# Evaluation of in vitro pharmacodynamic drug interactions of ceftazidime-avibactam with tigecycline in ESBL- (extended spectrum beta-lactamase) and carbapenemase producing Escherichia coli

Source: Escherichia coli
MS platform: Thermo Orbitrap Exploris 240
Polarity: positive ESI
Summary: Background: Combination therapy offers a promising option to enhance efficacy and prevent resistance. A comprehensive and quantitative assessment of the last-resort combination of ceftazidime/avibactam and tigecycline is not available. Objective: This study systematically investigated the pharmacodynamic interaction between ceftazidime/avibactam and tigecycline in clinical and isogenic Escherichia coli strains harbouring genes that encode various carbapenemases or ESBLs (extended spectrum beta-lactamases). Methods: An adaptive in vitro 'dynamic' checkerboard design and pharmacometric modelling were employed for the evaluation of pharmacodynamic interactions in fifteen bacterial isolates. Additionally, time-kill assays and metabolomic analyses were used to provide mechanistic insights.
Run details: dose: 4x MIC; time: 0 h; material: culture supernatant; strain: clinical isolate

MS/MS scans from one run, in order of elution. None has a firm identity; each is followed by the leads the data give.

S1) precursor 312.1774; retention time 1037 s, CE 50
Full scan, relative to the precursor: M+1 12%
strong (>30%): 70.0650 [C4H8N+] 110.0711 [C5H8N3+] 175.1193 [C6H15N4O2+]
medium (5-30%): 60.0557 95.0605 [C5H7N2+] 112.0866 [C5H10N3+] 154.0988 156.0769 [C6H10N3O2+] 312.1776 [C12H22N7O3+ precursor]
Interpretation: [M+H]+ of C12H21N7O3; a weak lead is arginylhistidine, N=C(N)NCCCC(N)C(=O)NC(Cc1cnc[nH]1)C(=O)O or something close to it. Likely class: Carboxylic acids and derivatives. Confidence 0.51.
Ranked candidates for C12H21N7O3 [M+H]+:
  arginylhistidine, N=C(N)NCCCC(N)C(=O)NC(Cc1cnc[nH]1)C(=O)O, p=0.32
  histidylarginine, NC(N)=NCCCC(NC(=O)C(N)Cc1cnc[nH]1)C(=O)O, p=0.05
  other, p=0.63

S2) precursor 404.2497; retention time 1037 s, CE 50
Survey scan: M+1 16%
strong (>30%): 84.0806 [C5H10N+]
medium (5-30%): 70.0649 [C4H8N+] 129.1020 [C6H13N2O+] 130.0868 [C6H12NO2+] 147.1122 [C6H15N2O2+] 175.1196 [C6H15N4O2+] 276.1630
weak (<5%): 51.9001 65.0133 101.1076 [C5H13N2+] 139.1161 294.2662
Interpretation: [M+H]+ of C17H33N5O6; a weak lead is lysylglutamyllysine, NCCCCC(N)C(=O)NC(CCC(=O)O)C(=O)NC(CCCCN)C(=O)O or something close to it. Likely class: Polypeptides. Confidence 0.64.
Ranked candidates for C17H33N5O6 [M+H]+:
  lysylglutamyllysine, NCCCCC(N)C(=O)NC(CCC(=O)O)C(=O)NC(CCCCN)C(=O)O, p=0.64
  glutamyllysyllysine, NCCCCC(NC(=O)C(CCCCN)NC(=O)C(N)CCC(=O)O)C(=O)O, p=0.04
  other, p=0.32

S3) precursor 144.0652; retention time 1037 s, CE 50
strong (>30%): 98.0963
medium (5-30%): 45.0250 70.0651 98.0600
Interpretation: C6H10NO3+; most likely C6H9NO3 as [M+H]+. No structure assigned. Some main peaks are unassigned, so the spectrum may be mixed. The spectrum may be mixed.

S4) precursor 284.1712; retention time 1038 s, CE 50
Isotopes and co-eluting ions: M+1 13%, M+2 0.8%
strong (>30%): 84.0806 [C5H10N+] 110.0711 [C5H8N3+] 156.0766 [C6H10N3O2+]
weak (<5%): 56.0493 83.0602 [C4H7N2+] 93.0445 95.0601 [C5H7N2+] 129.1016 [C6H13N2O+] 231.1229 249.1335
Interpretation: Likely lysylhistidine, NCCCCC(N)C(=O)NC(Cc1cnc[nH]1)C(=O)O or a close isomer (C12H21N5O3, [M+H]+). Likely class: Carboxylic acids and derivatives. Confidence 0.72.
Ranked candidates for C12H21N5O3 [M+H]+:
  lysylhistidine, NCCCCC(N)C(=O)NC(Cc1cnc[nH]1)C(=O)O, p=0.72
  other, p=0.28

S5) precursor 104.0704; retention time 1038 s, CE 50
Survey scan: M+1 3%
strong (>30%): 56.0494 [C3H6N+ (CH4O2 lost)] 61.0105
medium (5-30%): 57.0335 [C3H5O+ (CH5NO lost)] 58.0651 [C3H8N+ (CH2O2 lost)] 104.0703 [C4H10NO2+ precursor]
weak (<5%): 44.0644 49.9322 74.0598
Interpretation: C4H10NO2+; most likely C4H9NO2 as [M+H]+. No structure assigned. Confidence 0.86.
Ranked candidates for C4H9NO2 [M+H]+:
  (3-aminooxetan-3-yl)methanol, NC1(CO)COC1, p=0.11
  other, p=0.89

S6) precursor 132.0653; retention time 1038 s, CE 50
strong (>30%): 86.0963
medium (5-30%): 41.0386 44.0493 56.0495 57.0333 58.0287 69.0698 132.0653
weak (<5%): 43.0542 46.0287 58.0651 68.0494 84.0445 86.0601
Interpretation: Ion formula C5H10NO3+; adduct and structure open. Some main peaks are unassigned, so the spectrum may be mixed. The spectrum may be mixed.

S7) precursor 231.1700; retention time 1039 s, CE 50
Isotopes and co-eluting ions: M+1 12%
strong (>30%): 72.0806 [C4H10N+] 86.0963 [C5H12N+]
medium (5-30%): 55.0542 [C4H7+] 69.0699 [C5H9+] 70.0651 [C4H8N+]
weak (<5%): 153.8802 177.2260 211.9758
Interpretation: [M+H]+ of C11H22N2O3; a weak lead is ValylIsoleucine, CCC(C)C(NC(=O)C(N)C(C)C)C(=O)O or something close to it. Likely class: Carboxylic acids and derivatives. Confidence 0.55.

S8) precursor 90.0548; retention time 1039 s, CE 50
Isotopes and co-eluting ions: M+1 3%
strong (>30%): 44.0494 [C2H6N+ (CH2O2 lost)]
weak (<5%): 72.0810 90.0555 [C3H8NO2+ precursor]
Interpretation: [M+H]+ of C3H7NO2; best candidate, uncertain: Alanine, CC(N)C(=O)O. Likely class: Carboxylic acids and derivatives. Confidence 0.51.
Ranked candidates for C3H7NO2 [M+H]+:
  Alanine, CC(N)C(=O)O, p=0.51
  Sarcosine, CNCC(=O)O, p=0.13
  other, p=0.36

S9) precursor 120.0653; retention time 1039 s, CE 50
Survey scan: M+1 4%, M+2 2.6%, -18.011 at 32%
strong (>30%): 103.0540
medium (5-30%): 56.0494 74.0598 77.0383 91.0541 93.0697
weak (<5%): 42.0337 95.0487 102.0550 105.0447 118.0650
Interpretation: Ion formula C4H10NO3+; adduct and structure open.

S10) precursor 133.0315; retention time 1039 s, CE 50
strong (>30%): 61.0105 [C2H5S+ (C3H4O2 lost)] 87.0262 [C4H7S+ (CH2O2 lost)] 133.0312 [C5H9O2S+ precursor]
medium (5-30%): 44.9793 [CHS+ (C4H8O2 lost)] 52.0095 53.0386 [C4H5+ (CH4O2S lost)] 57.0335 [C3H5O+ (C2H4OS lost)] 58.9949 [C2H3S+ (C3H6O2 lost)] 64.8927 85.0103 [C4H5S+ (CH4O2 lost)] 85.0284 [C4H5O2+ (CH4S lost)] 87.0999 118.0402
Interpretation: C5H9O2S+; most likely C5H8O2S as [M+H]+. No structure assigned. Confidence 0.72. The spectrum may be mixed.
Ranked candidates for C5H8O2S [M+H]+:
  3-methylsulfanyloxolan-2-one, CSC1CCOC1=O, p=0.19
  other, p=0.81

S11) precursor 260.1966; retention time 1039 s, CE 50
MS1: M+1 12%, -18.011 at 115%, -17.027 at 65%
strong (>30%): 84.0807 [C5H10N+]
medium (5-30%): 68.0837 86.0966 [C5H12N+] 130.0861 [C6H12NO2+] 174.1606 [C8H20N3O+ (C4H6O2 lost)]
Interpretation: [M+H]+ of C12H25N3O3; a weak lead is leucyllysine, CC(C)CC(N)C(=O)NC(CCCCN)C(=O)O or something close to it. Likely class: Carboxylic acids and derivatives. Confidence 0.51.
Ranked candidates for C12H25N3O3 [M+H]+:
  H-Lys-Leu-OH, CC(C)CC(NC(=O)C(N)CCCCN)C(=O)O, p=0.16
  leucyllysine, CC(C)CC(N)C(=O)NC(CCCCN)C(=O)O, p=0.03
  other, p=0.81

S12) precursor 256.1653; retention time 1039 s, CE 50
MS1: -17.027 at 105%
strong (>30%): 72.0808 [C4H10N+] 73.9869 [CNO3+] 84.0805 [C5H10N+] 211.1450
Interpretation: C12H22N3O3+; most likely C12H21N3O3 as [M+H]+. No structure assigned. Likely class: Carboxylic acids and derivatives. Confidence 0.70.

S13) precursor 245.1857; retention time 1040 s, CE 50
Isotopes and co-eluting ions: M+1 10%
strong (>30%): 86.0963 [C5H12N+]
medium (5-30%): 69.0698 [C5H9+] 70.0651 [C4H8N+] 98.0600 [C5H8NO+] 120.0802 [C8H10N+] 129.9082 181.0973
Interpretation: [M+H]+ of C12H24N2O3; a weak lead is H-Leu-Ile-OH, CCC(C)C(NC(=O)C(N)CC(C)C)C(=O)O or something close to it. Likely class: Carboxylic acids and derivatives. Confidence 0.57.

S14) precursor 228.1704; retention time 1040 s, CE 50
strong (>30%): 70.0653 [C4H8N+] 72.0806 [C4H10N+] 84.0811 [C5H10N+] 99.0914 [C5H11N2+] 112.0759 [C6H10NO+] 211.1452
medium (5-30%): 112.1509
Interpretation: Ion formula C11H22N3O2+; adduct and structure open. Confidence 0.97. The spectrum may be mixed.

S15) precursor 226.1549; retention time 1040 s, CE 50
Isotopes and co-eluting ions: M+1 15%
strong (>30%): 70.0650 [C4H8N+] 84.0809 [C5H10N+] 125.0710 [C6H9N2O+] 209.1289 [C11H17N2O2+ (NH3 lost)]
medium (5-30%): 226.1558 [C11H20N3O2+ precursor]
Interpretation: C11H20N3O2+; most likely C11H19N3O2 as [M+H]+. No structure assigned. Confidence 0.82.
Ranked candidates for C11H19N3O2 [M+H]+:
  NCCCCC1NC(=O)C2CCCN2C1=O, p=0.30
  other, p=0.70

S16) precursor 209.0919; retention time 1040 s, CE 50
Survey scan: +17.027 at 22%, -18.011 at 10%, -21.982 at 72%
strong (>30%): 70.0650 [C4H8N+] 84.0444 [C4H6NO+] 181.0968 [C9H13N2O2+ (CO lost)]
medium (5-30%): 87.0034 138.9590
Interpretation: C10H13N2O3+; most likely C10H12N2O3 as [M+H]+. No structure assigned. Likely class: Carboxylic acids and derivatives. Confidence 0.71.
Ranked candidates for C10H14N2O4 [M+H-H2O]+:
  PyroGlu-Pro, O=C1CCC(C(=O)N2CCCC2C(=O)O)N1, p=0.15
  other, p=0.85

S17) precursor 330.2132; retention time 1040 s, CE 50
strong (>30%): 70.0650 [C4H8N+] 84.0807 [C5H10N+]
medium (5-30%): 62.9885 64.9501 221.9145 231.8760
Interpretation: C14H28N5O4+; most likely C14H27N5O4 as [M+H]+. No structure assigned. A better scan would help confirm this. Confidence 0.72.

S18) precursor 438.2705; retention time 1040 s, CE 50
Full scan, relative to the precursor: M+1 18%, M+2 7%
strong (>30%): 84.0807 [C5H10N+]
medium (5-30%): 100.8539 129.1025 [C6H13N2O+] 328.9108
weak (<5%): 135.0138 221.8710
Interpretation: Tentative composition C21H36N5O5+. Confidence 0.63.
Ranked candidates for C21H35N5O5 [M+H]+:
  Lysyl-tyrosyl-lysine acetate, NCCCCC(N)C(=O)NC(Cc1ccc(O)cc1)C(=O)NC(CCCCN)C(=O)O, p=0.46
  other, p=0.54

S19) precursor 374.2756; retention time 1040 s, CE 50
strong (>30%): 84.0806 [C5H10N+] 129.1023 [C6H13N2O+]
medium (5-30%): 70.0649 [C4H8N+] 187.0775
Interpretation: C17H36N5O4+; most likely C17H35N5O4 as [M+H]+. No structure assigned. Confidence 0.87. The spectrum may be mixed.
Ranked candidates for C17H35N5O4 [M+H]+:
  Lys-Lys-Val, CC(C)C(NC(=O)C(CCCCN)NC(=O)C(N)CCCCN)C(=O)O, p=0.21
  lysylvalyllysine, CC(C)C(NC(=O)C(N)CCCCN)C(=O)NC(CCCCN)C(=O)O, p=0.09
  other, p=0.70

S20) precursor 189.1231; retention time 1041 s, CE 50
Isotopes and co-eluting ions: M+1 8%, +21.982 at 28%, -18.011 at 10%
strong (>30%): 44.0494 [C2H6N+] 84.0807 [C5H10N+] 86.0964 [C5H12N+] 120.0805
medium (5-30%): 105.0509
Interpretation: C8H17N2O3+; most likely C8H16N2O3 as [M+H]+. No structure assigned. Likely class: Carboxylic acids and derivatives. Confidence 0.89.
Ranked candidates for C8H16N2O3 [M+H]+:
  Gly-Ile, CCC(C)C(NC(=O)CN)C(=O)O, p=0.10
  Gly-Leu, CC(C)CC(NC(=O)CN)C(=O)O, p=0.03
  other, p=0.87

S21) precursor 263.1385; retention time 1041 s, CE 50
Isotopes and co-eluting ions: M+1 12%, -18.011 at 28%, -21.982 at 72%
strong (>30%): 70.0650 [C4H8N+]
medium (5-30%): 64.0937 204.0410
weak (<5%): 56.0235 60.0261
Interpretation: Tentative composition C14H19N2O3+. Confidence 0.59.

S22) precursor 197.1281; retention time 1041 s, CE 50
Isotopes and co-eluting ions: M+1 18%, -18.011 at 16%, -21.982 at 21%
strong (>30%): 70.0652 [C4H8N+] 84.0443 [C4H6NO+] 98.0599 [C5H8NO+ (C5H9NO lost)]
medium (5-30%): 84.0810 [C5H10N+]
Interpretation: C10H17N2O2+; most likely C10H16N2O2 as [M+H]+. No structure assigned. Confidence 0.73.

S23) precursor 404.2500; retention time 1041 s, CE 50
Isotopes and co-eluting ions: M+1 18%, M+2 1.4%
strong (>30%): 84.0807 [C5H10N+] 85.0843
medium (5-30%): 58.0051 82.9336 129.1029 [C6H13N2O+] 193.0994
Interpretation: [M+H]+ of C17H33N5O6; a weak lead is lysylglutamyllysine, NCCCCC(N)C(=O)NC(CCC(=O)O)C(=O)NC(CCCCN)C(=O)O or something close to it. A better scan would help confirm this. Confidence 0.60.
Ranked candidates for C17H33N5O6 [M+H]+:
  lysylglutamyllysine, NCCCCC(N)C(=O)NC(CCC(=O)O)C(=O)NC(CCCCN)C(=O)O, p=0.60
  glutamyllysyllysine, NCCCCC(NC(=O)C(CCCCN)NC(=O)C(N)CCC(=O)O)C(=O)O, p=0.04
  other, p=0.36

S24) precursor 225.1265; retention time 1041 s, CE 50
strong (>30%): 58.0652 [C3H8N+] 84.0444 [C4H6NO+] 86.0963 [C5H12N+] 168.0690 [C5H14NO3S+ (C3H7N lost)]
medium (5-30%): 111.0557 [C5H7N2O+] 197.1273
Interpretation: Ion formula C8H21N2O3S+; adduct and structure open. Likely class: Organic sulfonic acids and derivatives. A better scan would help confirm this. Confidence 0.98. The spectrum may be mixed.
Ranked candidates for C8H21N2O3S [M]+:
  3-aminopropyl-dimethyl-(3-sulfopropyl)azanium, C[N+](C)(CCCN)CCCS(=O)(=O)O, p=0.30
  other, p=0.70

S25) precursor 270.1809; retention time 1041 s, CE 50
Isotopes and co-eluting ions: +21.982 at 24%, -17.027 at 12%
strong (>30%): 53.9779 86.0966 [C5H12N+] 103.8822 112.0758 [C6H10NO+] 166.8972 225.1603 [C12H21N2O2+ (CH3NO lost)]
Interpretation: Ion formula C13H24N3O3+; adduct and structure open. Likely class: Carboxylic acids and derivatives. A better scan would help confirm this. Confidence 0.92.

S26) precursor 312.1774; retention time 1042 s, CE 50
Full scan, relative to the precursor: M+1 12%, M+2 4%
strong (>30%): 70.0651 [C4H8N+] 110.0708 [C5H8N3+]
medium (5-30%): 60.0556 78.0039 112.0872 [C5H10N3+] 116.0713 [C5H10NO2+] 143.9352 156.0776 175.1192 [C6H15N4O2+] 200.1151 229.7477
Interpretation: [M+H]+ of C12H21N7O3; a weak lead is arginylhistidine, N=C(N)NCCCC(N)C(=O)NC(Cc1cnc[nH]1)C(=O)O or something close to it. Likely class: Carboxylic acids and derivatives. Confidence 0.50.
Ranked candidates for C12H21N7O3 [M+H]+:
  arginylhistidine, N=C(N)NCCCC(N)C(=O)NC(Cc1cnc[nH]1)C(=O)O, p=0.32
  histidylarginine, NC(N)=NCCCC(NC(=O)C(N)Cc1cnc[nH]1)C(=O)O, p=0.05
  other, p=0.63

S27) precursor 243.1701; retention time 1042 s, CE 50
strong (>30%): 84.0808 [C5H10N+] 98.0963 [C6H12N+]
medium (5-30%): 70.0648 [C4H8N+] 86.0964 [C5H12N+] 106.9333
Interpretation: C12H23N2O3+; most likely C12H22N2O3 as [M+H]+. No structure assigned. Confidence 0.85. The spectrum may be mixed.

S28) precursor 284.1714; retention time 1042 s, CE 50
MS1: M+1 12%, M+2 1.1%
strong (>30%): 84.0806 [C5H10N+] 110.0712 [C5H8N3+] 156.0766 [C6H10N3O2+]
medium (5-30%): 83.0601 [C4H7N2+]
weak (<5%): 56.0496 93.0448 95.0605 [C5H7N2+] 129.1023 231.1237 249.1344
Interpretation: Likely lysylhistidine, NCCCCC(N)C(=O)NC(Cc1cnc[nH]1)C(=O)O or a close isomer (C12H21N5O3, [M+H]+). Likely class: Carboxylic acids and derivatives. Confidence 0.72.
Ranked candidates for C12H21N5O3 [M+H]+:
  lysylhistidine, NCCCCC(N)C(=O)NC(Cc1cnc[nH]1)C(=O)O, p=0.72
  other, p=0.28

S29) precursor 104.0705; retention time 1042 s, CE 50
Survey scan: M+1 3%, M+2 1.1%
strong (>30%): 56.0494 [C3H6N+ (CH4O2 lost)] 61.0106
medium (5-30%): 57.0336 [C3H5O+ (CH5NO lost)] 58.0652 [C3H8N+ (CH2O2 lost)] 104.0708 [C4H10NO2+ precursor]
weak (<5%): 41.9951 74.0602 [C3H8NO+ (CH2O lost)] 87.0442
Interpretation: C4H10NO2+; most likely C4H9NO2 as [M+H]+. No structure assigned. Confidence 0.86.
Ranked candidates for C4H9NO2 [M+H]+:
  (3-aminooxetan-3-yl)methanol, NC1(CO)COC1, p=0.11
  other, p=0.89
